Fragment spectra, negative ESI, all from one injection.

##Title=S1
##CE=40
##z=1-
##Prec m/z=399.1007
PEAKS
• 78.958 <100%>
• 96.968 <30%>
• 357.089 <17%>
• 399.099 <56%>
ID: [M-H]- of C13H25N2O8PS; a weak lead is S-acetylphosphopantotheine, CC(=O)SCCNC(=O)CCNC(=O)C(O)C(C)(C)COP(=O)(O)O or something close to it. Confidence 0.51. tR 5.4 min.
Annotated peaks: 78.958 = O3P-; 96.968 = H2O4P-; 357.089 = C11H22N2O7PS- (loss of C2H2O); 399.099 = precursor
Candidates for C13H25N2O8PS [M-H]-, with the chance of each: 38% S-acetylphosphopantotheine, CC(=O)SCCNC(=O)CCNC(=O)C(O)C(C)(C)COP(=O)(O)O; 62% not listed

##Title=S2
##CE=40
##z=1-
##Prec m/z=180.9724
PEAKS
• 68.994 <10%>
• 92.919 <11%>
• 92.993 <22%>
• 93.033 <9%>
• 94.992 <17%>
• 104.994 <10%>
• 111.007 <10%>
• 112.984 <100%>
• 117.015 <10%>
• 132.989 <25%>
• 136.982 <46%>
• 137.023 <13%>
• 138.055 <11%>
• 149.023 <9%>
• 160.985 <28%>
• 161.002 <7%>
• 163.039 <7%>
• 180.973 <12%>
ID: Likely inorganic or metal-containing ion. A better scan would help confirm this. Confidence 0.78. tR 5.4 min.

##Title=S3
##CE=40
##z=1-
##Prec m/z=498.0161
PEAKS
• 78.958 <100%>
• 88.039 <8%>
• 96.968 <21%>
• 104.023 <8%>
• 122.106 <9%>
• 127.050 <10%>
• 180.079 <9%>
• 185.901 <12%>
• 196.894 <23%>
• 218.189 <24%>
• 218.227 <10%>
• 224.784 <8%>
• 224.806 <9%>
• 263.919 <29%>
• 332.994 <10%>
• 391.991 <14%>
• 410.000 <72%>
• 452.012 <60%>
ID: Formula: undetermined. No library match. tR 5.4 min.

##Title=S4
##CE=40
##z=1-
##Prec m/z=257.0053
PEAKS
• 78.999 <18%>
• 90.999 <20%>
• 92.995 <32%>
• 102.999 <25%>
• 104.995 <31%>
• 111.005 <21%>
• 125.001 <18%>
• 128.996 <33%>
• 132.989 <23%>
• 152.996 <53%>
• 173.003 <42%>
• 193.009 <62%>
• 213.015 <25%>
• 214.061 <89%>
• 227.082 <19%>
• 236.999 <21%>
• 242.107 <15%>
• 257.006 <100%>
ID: Ion formula probably C6H4F7O3-. Confidence 0.84. tR 5.4 min.
Annotated peaks: 92.995 = C3F3- (loss of C3H4F4O3); 102.999 = C4HF2O- (loss of C2H3F5O2); 104.995 = C4F3- (loss of C2H4F4O3); 132.989 = C5F3O- (loss of CH4F4O2); 152.996 = C5HF4O- (loss of CH3F3O2); 173.003 = C5H2F5O- (loss of CH2F2O2); 193.009 = C5H3F6O- (loss of CHFO2); 213.015 = C5H4F7O- (loss of CO2); 257.006 = precursor

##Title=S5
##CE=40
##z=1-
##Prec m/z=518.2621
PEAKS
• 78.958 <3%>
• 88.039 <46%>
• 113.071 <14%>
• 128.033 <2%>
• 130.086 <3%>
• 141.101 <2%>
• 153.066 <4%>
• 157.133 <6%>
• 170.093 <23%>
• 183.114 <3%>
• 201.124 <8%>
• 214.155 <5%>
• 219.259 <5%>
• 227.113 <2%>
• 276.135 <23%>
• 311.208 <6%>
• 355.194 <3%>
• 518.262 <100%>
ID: Formula: undetermined. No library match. tR 5.4 min.

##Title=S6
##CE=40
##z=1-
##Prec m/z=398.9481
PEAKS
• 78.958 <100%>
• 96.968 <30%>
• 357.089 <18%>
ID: Likely inorganic or metal-containing ion. Confidence 0.80. The spectrum may be mixed. tR 5.4 min.

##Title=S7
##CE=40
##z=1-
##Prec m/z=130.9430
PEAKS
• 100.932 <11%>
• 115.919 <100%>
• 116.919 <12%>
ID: Likely inorganic or metal-containing ion. Confidence 0.80. tR 5.4 min.

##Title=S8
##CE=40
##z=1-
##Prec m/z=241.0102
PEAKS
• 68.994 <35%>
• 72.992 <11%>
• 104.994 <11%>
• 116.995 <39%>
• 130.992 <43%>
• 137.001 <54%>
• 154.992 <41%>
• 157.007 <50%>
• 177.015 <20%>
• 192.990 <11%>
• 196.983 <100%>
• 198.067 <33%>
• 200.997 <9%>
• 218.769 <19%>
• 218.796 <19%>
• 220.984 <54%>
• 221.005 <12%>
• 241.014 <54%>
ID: Ion formula probably C6H4F7O2-. Confidence 0.85. tR 5.4 min.
Annotated peaks: 104.994 = C4F3- (loss of C2H4F4O2); 116.995 = C5F3- (loss of CH4F4O2); 137.001 = C5HF4- (loss of CH3F3O2); 154.992 = C5F5- (loss of CH4F2O2); 157.007 = C5H2F5- (loss of CH2F2O2); 196.983 = C4F7O- (loss of C2H4O)

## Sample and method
Sample origin: Edwardsiella tarda
Acquired on: Agilent 6470A
Preparation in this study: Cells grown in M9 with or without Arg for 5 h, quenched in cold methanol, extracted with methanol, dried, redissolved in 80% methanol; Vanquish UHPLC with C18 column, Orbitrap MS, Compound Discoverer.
Sample metadata: treatment: control (no arginine); material: Bacterial cells; time: 5 h; medium: M9 minimal medium; strain: ATCC 15947
Dataset: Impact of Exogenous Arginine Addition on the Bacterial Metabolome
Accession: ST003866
